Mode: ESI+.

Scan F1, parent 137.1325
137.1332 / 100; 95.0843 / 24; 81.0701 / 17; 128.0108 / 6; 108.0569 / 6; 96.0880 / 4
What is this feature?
Ion formula C10H17+; adduct and structure open. Retention 8.2 min.

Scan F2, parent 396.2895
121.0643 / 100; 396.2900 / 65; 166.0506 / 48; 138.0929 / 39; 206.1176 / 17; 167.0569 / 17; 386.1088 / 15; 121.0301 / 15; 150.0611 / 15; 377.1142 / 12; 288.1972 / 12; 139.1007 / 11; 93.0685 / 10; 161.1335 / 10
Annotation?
Ion formula probably C26H38NO2+. Retention 8.3 min.

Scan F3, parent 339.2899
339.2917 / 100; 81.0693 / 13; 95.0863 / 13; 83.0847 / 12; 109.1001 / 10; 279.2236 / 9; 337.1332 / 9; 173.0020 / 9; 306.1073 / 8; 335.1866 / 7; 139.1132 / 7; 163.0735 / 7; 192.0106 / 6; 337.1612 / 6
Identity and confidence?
Small ions: 95.0863 C7H11+, 81.0693 C6H9+. Retention 8.8 min.

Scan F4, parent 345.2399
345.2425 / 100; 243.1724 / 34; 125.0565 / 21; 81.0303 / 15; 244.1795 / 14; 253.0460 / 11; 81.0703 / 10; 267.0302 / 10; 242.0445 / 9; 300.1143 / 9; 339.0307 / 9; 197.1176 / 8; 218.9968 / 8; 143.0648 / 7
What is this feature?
Small ions: 81.0703 C6H9+. Retention 8.5 min.

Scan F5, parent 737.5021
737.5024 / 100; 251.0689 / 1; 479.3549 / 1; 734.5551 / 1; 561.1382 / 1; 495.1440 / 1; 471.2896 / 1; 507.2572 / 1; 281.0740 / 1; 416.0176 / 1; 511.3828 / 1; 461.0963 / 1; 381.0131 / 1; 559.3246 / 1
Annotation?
Ion formula probably C36H74NaO13+. Another ion of the same compound would help confirm this. Retention 8.3 min.

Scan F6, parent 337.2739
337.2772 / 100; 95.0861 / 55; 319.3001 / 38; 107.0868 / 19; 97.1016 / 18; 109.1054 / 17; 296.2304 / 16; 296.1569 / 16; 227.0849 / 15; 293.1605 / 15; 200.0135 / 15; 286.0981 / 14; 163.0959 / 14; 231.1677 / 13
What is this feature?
Small ions: 97.1016 C7H13+, 95.0861 C7H11+. Retention 8.7 min.

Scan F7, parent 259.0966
259.0969 / 100 [C15H15O4+ (precursor)]; 229.0488 / 18 [C13H9O4+ (loss of C2H6)]; 227.0712 / 7 [C14H11O3+ (loss of CH4O)]; 205.0477 / 6; 244.0740 / 5 [C14H12O4+•]; 189.0548 / 4 [C11H9O3+ (loss of C4H6O)]; 201.0546 / 4 [C12H9O3+ (loss of C3H6O)]; 217.0510 / 3; 213.0536 / 3 [C13H9O3+ (loss of C2H6O)]; 203.0340 / 2 [C11H7O4+ (loss of C4H8)]; 230.0536 / 2; 228.0743 / 2; 243.0662 / 2 [C14H11O4+ (loss of CH4)]; 202.0258 / 2
Which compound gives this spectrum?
C15H15O4+; most likely C15H14O4 as [M+H]+. No structure assigned. Class: Coumarins and derivatives. Retention 8.7 min.
Structure candidates for C15H14O4 [M+H]+, most likely first: Xanthoxyletin, COc1c2c(cc3oc(=O)ccc13)OC(C)(C)C=C2 0.24; 5-Methoxyseselin, COc1cc2c(c3oc(=O)ccc13)C=CC(C)(C)O2 0.07; none of these 0.69

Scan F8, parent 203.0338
203.0341 / 100 [C11H7O4+ (precursor)]; 147.0442 / 14 [C9H7O2+ (loss of C2O2)]; 131.0483 / 4 [C9H7O+ (loss of C2O3)]; 159.0438 / 4 [C10H7O2+ (loss of CO2)]; 169.0509 / 3; 119.0485 / 2 [C8H7O+ (loss of C3O3)]; 95.0850 / 2; 168.0414 / 2; 178.0621 / 2; 160.0472 / 1; 147.1167 / 1; 185.0635 / 1; 201.0704 / 1; 172.0678 / 1
What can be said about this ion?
C11H7O4+; most likely C11H6O4 as [M+H]+. No structure assigned. Class: Coumarins and derivatives. Retention 8.6 min.
Structure candidates for C11H6O4 [M+H]+, most likely first: Xanthotoxol, O=c1ccc2cc3ccoc3c(O)c2o1 0.25; Bergaptol, O=c1ccc2c(O)c3ccoc3cc2o1 0.16; Heratomol, O=c1ccc2cc(O)c3occc3c2o1 0.04; Isobergaptol, O=c1ccc2c(O)cc3occc3c2o1 0.04; none of these 0.51

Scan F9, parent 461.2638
461.2638 / 100 [C21H43NaO7P+ (precursor)]; 148.9989 / 37; 337.2737 / 15; 313.2747 / 13 [C19H37O3+]; 338.2864 / 6; 155.0044 / 4; 183.0444 / 4; 123.0803 / 4 [C8H11O+]; 223.0313 / 4; 122.0760 / 4; 438.7545 / 4; 314.2787 / 3; 257.1933 / 3; 309.0622 / 3
Identity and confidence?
Ion formula probably C21H43NaO7P+. Retention 8.5 min.
Structure candidates for C21H43O7P [M+Na]+, most likely first: CCCCCCCCCCCCCCCC(=O)OCC(O)COP(=O)(O)OCC 0.31; CCCCCCCCCCCCCCCC(=O)OCC(O)COP(=O)(OC)OC 0.03; none of these 0.66

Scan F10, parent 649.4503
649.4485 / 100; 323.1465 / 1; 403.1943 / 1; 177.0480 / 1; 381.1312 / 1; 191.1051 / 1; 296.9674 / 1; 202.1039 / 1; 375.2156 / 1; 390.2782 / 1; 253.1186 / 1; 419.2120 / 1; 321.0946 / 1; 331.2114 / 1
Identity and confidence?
Ion formula probably C32H66NaO11+. Another ion of the same compound would help confirm this. Retention 8.3 min.

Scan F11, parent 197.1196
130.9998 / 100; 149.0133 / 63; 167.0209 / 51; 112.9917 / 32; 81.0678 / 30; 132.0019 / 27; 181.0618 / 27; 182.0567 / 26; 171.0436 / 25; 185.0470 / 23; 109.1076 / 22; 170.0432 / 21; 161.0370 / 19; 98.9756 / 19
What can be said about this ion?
Unknown. Retention 8.8 min.

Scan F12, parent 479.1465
251.0693 / 100 [C16H11O3+]; 269.0833 / 19; 477.3169 / 17; 351.2954 / 17; 201.0521 / 11 [C10H10NaO3+]; 252.0700 / 8; 406.0379 / 6; 229.0905 / 5; 148.9791 / 5; 410.3807 / 5; 270.0838 / 5; 372.1020 / 5; 365.1093 / 5; 178.0010 / 4
Which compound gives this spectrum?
Ion formula probably C28H24NaO6+. This scan alone may not settle the call. Retention 8.4 min.

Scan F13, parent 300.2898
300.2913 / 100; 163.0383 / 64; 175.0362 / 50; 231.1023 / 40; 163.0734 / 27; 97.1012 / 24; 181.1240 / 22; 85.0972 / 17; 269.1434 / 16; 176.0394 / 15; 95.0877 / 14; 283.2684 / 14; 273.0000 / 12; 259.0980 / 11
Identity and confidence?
Ion formula C18H38NO2+; adduct and structure open. Some main peaks are unassigned, so the spectrum may be mixed. Retention 8.5 min.

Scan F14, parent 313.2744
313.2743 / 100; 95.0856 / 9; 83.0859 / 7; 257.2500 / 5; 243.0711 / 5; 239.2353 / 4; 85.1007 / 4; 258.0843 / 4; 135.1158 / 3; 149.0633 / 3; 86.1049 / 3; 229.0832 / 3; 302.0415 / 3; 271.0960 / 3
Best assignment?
Ion formula probably C19H37O3+. Retention 8.5 min.

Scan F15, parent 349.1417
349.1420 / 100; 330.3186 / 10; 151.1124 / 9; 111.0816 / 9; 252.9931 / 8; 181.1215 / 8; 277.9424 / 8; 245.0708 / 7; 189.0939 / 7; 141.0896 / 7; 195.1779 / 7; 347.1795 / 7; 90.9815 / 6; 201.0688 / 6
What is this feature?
Ion formula probably C20H22NaO4+. This scan alone may not settle the call. Retention 8.4 min.

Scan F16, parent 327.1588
327.1600 / 100 [C20H23O4+ (precursor)]; 239.0689 / 36; 271.0961 / 28 [C16H15O4+ (loss of C4H8)]; 297.1115 / 18 [C18H17O4+ (loss of C2H6)]; 285.1114 / 18 [C17H17O4+ (loss of C3H6)]; 241.0503 / 9 [C14H9O4+ (loss of C6H14)]; 211.0741 / 9; 272.1017 / 8; 255.0639 / 6; 183.0800 / 6 [C13H11O+]; 241.0880 / 5; 286.1170 / 5; 253.0833 / 5; 77.0076 / 4
Best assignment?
C20H23O4+; most likely C20H22O4 as [M+H]+. No structure assigned. This scan alone may not settle the call. Retention 8.6 min.
Structure candidates for C20H22O4 [M+H]+, most likely first: Dentatin, C=CC(C)(C)c1c2c(c(OC)c3ccc(=O)oc13)C=CC(C)(C)O2 0.29; C=CCc1cc(OC)c(O)c(-c2cc(CC=C)c(O)c(OC)c2)c1 0.13; CC=CCc1c(C=Cc2ccc(O)c(OC)c2)cc(O)cc1OC 0.06; none of these 0.52

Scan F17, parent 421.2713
183.0422 / 100 [C5H12O5P+]; 155.0104 / 47 [C3H8O5P+]; 419.1300 / 12; 421.2754 / 11 [C21H42O6P+ (precursor)]; 419.2844 / 11; 98.9856 / 10; 389.0880 / 9; 291.0814 / 5; 182.9686 / 5; 399.2384 / 4; 78.9776 / 3; 144.9119 / 3; 277.1479 / 3; 99.9883 / 3
Best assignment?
Ion formula probably C21H42O6P+. This scan alone may not settle the call. Retention 8.5 min.
Structure candidates for C21H41O6P [M+H]+, most likely first: CCCCCCCCCCCCCCCC(=O)OC=CCOP(=O)(O)OCC 0.15; CCCCCCCC=CCCCCCCCCC1OCC(COP(=O)(O)O)O1 0.09; CPA(18:0/0:0), CCCCCCCCCCCCCCCCCC(=O)OCC1COP(=O)(O)O1 0.08; CCCCCCCCC=CCCCCCCCC1OCC(COP(=O)(O)O)O1 0.05; none of these 0.63

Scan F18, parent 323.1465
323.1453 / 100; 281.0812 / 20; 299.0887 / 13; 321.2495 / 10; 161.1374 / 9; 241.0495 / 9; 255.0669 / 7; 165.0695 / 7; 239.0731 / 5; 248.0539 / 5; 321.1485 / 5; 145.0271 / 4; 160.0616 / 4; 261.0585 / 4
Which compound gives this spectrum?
Small ions: 160.0616 C7H6N5+. Retention 8.2 min.

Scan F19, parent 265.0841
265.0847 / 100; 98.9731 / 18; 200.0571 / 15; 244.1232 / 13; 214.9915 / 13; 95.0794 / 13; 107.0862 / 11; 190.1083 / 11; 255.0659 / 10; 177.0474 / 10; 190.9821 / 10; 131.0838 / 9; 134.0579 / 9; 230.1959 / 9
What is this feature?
Ion formula C15H14NaO3+; adduct and structure open. Another ion of the same compound would help confirm this. Retention 8.4 min.

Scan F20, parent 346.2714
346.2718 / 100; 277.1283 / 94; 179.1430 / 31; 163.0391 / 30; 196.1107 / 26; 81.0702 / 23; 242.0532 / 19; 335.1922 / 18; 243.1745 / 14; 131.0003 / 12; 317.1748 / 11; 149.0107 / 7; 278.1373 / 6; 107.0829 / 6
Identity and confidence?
Ion formula C20H37NNaO2+; adduct and structure open. Another ion of the same compound would help confirm this. Some main peaks are unassigned, so the spectrum may be mixed. Retention 8.2 min.

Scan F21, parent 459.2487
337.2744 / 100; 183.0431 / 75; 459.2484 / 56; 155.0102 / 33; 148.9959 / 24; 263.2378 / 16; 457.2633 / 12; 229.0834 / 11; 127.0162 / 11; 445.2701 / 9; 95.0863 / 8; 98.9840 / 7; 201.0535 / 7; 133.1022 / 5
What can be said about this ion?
Ion formula C21H41NaO7P+; adduct and structure open. This scan alone may not settle the call. Retention 8.1 min.

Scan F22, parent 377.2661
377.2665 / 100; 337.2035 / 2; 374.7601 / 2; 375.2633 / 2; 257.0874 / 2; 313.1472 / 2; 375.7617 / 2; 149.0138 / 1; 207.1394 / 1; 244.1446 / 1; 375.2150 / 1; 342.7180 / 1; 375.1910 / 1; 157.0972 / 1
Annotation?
Ion formula C21H38NaO4+; adduct and structure open. Another ion of the same compound would help confirm this. Retention 8.7 min.

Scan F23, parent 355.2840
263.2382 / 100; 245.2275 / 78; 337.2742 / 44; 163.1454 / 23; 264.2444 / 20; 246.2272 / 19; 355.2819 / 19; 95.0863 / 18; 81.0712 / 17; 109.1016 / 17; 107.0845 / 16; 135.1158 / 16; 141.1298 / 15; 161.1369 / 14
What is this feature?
Ion formula C21H39O4+; adduct and structure open. Retention 8.7 min.

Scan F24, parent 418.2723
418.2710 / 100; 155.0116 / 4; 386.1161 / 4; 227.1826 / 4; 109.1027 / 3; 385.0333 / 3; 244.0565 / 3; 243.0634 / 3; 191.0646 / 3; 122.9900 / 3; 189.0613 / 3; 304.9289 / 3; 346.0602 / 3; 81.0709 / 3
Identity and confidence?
Ion formula C26H37NNaO2+; adduct and structure open. Another ion of the same compound would help confirm this. Retention 8.4 min.

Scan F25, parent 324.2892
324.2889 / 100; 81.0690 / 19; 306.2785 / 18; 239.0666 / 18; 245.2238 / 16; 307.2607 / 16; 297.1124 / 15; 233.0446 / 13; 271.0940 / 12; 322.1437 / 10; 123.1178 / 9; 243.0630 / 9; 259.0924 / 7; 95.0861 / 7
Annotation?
Ion formula C20H38NO2+; adduct and structure open. Retention 8.1 min.

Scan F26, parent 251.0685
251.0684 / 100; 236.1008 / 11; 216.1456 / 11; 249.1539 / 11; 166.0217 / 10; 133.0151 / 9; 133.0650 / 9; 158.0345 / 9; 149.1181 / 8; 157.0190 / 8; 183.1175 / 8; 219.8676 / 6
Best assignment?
Ion formula probably C14H12NaO3+. This scan alone may not settle the call. Retention 8.6 min.

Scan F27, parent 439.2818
183.0425 / 100 [C5H12O5P+]; 313.2742 / 96 [C19H37O3+]; 314.2758 / 17; 155.0112 / 15 [C3H8O5P+]; 421.2756 / 14; 273.0777 / 11; 98.9848 / 11 [H4O4P+]; 201.0529 / 9 [C5H14O6P+]; 337.2075 / 8; 127.0162 / 8 [C2H8O4P+]; 184.0479 / 6; 137.0575 / 5; 123.0413 / 5; 422.2744 / 5
Which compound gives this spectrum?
Ion formula probably C21H44O7P+. Another ion of the same compound would help confirm this. Retention 8.7 min.

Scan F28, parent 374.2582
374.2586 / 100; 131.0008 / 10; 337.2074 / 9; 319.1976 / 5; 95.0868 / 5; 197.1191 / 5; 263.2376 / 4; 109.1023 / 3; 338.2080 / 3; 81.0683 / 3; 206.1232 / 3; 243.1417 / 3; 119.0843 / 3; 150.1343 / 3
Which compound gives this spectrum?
Unknown. Retention 8.8 min.

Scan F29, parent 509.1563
281.0808 / 100 [C17H13O4+]; 251.0708 / 52 [C16H11O3+]; 269.0815 / 43 [C16H13O4+]; 319.2256 / 28; 265.0835 / 25 [C12H18KO4+]; 252.0697 / 23; 282.0770 / 21; 299.0934 / 17; 201.0474 / 14; 255.2277 / 13; 451.3506 / 12; 507.4092 / 10; 169.0493 / 10 [C8H9O4+]; 253.0860 / 10 [C16H13O3+]
Identity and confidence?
Ion formula probably C26H30KO8+. This scan alone may not settle the call. Retention 8.6 min.

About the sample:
Species: Citrus sinensis
MS platform: maXis 4G
Preparation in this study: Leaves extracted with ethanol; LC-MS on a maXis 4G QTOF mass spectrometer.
Material: leaf
Method: maXis 4G LC-MS
Extract: ethanol
Dataset: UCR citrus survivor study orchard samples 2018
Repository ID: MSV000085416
